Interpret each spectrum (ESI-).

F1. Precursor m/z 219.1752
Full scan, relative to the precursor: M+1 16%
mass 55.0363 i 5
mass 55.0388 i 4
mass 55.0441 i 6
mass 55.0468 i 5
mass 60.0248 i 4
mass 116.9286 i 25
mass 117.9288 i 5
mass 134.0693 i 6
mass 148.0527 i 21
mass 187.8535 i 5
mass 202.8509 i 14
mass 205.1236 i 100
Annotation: Ion formula probably C15H23O-. Much of the strong signal is not assigned to this ion. Retention 21.2 min. Collision energy 40.

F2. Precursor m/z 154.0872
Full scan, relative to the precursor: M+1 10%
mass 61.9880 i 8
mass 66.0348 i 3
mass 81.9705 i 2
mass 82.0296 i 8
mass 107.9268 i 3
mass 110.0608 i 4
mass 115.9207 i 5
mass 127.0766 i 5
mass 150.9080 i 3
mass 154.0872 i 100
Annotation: Ion formula probably C8H12NO2-. Retention 21.2 min. Collision energy 40.

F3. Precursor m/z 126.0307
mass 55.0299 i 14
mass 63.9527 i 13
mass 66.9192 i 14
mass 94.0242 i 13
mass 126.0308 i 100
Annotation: C4H4N3O2-; most likely C4H5N3O2 as [M-H]-. No structure assigned. Retention 21.2 min. Collision energy 40.

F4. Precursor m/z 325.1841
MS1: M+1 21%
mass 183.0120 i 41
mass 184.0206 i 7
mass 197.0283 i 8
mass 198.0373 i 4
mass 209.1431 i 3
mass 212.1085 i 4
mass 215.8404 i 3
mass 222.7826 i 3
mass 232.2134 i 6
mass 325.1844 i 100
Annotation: Tentatively 4-dodecan-6-ylbenzenesulfonic acid, CCCCCCC(CCCCC)c1ccc(S(=O)(=O)O)cc1 or a related isomer (C18H30O3S, [M-H]-). Retention 21.2 min. Collision energy 40.
Possible structures for C18H30O3S [M-H]- (probability): 4-dodecan-3-ylbenzenesulfonic acid, CCCCCCCCCC(CC)c1ccc(S(=O)(=O)O)cc1 30%; 4-dodecan-2-ylbenzenesulfonic acid, CCCCCCCCCCC(C)c1ccc(S(=O)(=O)O)cc1 9%; 4-dodecan-6-ylbenzenesulfonic acid, CCCCCCC(CCCCC)c1ccc(S(=O)(=O)O)cc1 3%; 4-(4,6,8-trimethylnonan-3-yl)benzenesulfonic acid, CCC(c1ccc(S(=O)(=O)O)cc1)C(C)CC(C)CC(C)C 3%; something else 55%
Peak formulas, by exact mass: m/z 325.1844 precursor; m/z 197.0283 C9H9O3S-; m/z 184.0206 C8H8O3S-•; m/z 183.0120 C8H7O3S-

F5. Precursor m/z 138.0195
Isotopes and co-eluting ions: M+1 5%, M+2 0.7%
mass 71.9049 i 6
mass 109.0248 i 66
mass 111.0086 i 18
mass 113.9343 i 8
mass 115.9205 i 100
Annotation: C6H4NO3-; most likely C6H5NO3 as [M-H]-. No structure assigned. Much of the strong signal is not assigned to this ion. Retention 21.2 min. Collision energy 40.

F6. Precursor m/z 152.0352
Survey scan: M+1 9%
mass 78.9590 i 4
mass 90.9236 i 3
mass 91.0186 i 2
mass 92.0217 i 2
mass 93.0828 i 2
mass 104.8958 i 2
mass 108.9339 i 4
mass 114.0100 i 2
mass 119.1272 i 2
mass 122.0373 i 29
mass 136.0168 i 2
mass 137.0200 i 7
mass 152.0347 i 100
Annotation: Ion formula C7H6NO3-; adduct and structure open. This scan alone may not settle the call. Retention 21.3 min. Collision energy 40.

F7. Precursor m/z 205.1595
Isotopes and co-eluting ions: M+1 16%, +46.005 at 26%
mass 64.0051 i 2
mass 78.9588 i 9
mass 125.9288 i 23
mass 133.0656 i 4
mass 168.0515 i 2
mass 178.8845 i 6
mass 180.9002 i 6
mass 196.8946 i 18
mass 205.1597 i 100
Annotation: Ion formula probably C14H21O-. This spectrum alone may not be enough to confirm it. Retention 21.3 min. Collision energy 40.

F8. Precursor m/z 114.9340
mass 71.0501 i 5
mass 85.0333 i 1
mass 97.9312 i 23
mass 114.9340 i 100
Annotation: Reads as inorganic or metal-containing ion. The spectrum may be mixed. Retention 21.3 min. Collision energy 40.

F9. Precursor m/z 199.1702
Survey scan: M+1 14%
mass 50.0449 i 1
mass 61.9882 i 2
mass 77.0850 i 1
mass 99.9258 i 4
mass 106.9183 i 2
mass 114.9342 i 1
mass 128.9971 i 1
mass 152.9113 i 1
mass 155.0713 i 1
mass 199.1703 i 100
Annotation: Ion formula C12H23O2-; adduct and structure open. Retention 21.3 min. Collision energy 40.

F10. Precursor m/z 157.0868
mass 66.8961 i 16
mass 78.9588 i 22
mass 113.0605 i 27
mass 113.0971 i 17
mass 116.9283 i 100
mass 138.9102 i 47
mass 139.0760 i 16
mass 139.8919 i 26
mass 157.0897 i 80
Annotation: Ion formula C8H13O3-; adduct and structure open. The spectrum may be mixed. Retention 21.3 min. Collision energy 40.

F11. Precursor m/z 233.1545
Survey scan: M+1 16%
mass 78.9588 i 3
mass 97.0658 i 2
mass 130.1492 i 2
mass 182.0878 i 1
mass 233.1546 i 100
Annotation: Ion formula C15H21O2-; adduct and structure open. Retention 21.3 min. Collision energy 40.

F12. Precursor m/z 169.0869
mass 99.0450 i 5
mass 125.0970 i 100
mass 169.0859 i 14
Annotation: C9H13O3-; most likely C9H14O3 as [M-H]-. No structure assigned. This scan alone may not settle the call. The spectrum may be mixed. Retention 21.3 min. Collision energy 40.
Possible structures for C9H14O3 [M-H]- (probability): CC(=O)C1CC(C(=O)O)C1(C)C 12%; 2,2-dimethyl-4-oxocyclohexane-1-carboxylic acid, CC1(C)CC(=O)CCC1C(=O)O 5%; 2,2-dimethyl-5-oxocyclohexane-1-carboxylic acid, CC1(C)CCC(=O)CC1C(=O)O 5%; something else 78%
Peak formulas, by exact mass: m/z 169.0859 precursor; m/z 125.0970 C8H13O-; m/z 99.0450 C5H7O2-

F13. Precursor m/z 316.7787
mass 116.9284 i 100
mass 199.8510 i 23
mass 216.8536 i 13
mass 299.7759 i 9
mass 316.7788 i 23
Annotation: Reads as inorganic or metal-containing ion. Retention 21.3 min. Collision energy 40.

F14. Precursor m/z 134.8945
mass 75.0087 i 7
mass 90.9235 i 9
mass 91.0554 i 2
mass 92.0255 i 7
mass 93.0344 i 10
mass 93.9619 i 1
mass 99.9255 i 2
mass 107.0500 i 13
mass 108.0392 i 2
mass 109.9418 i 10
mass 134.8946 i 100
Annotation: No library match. No confident formula. The spectrum may be mixed. Retention 21.3 min. Collision energy 40.

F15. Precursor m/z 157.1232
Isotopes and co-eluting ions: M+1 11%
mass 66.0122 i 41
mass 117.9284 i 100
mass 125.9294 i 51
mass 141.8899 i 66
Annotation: Ion formula C9H17O2-; adduct and structure open. Much of the strong signal is not assigned to this ion. Retention 21.3 min. Collision energy 40.

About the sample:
Acquired on: Thermo Q Exactive HF-X Orbitrap
Preparation in this study: Tissue (10 mg) extracted in 80% methanol with heavy-labelled internal standards; HILIC ZIC-pHILIC pH 9; Q Exactive HF-X, positive/negative polarity switching, full MS; pooled QC injected regularly.
Sample: run type: pooled QC; method: data-dependent MS/MS, negative mode; material: Brain; chromatography: HILIC; SeQuant ZIC- pHILIC (150 x 2.1mm,5um)
Dataset: Balancing brain metabolic states during sickness and recovery sleep
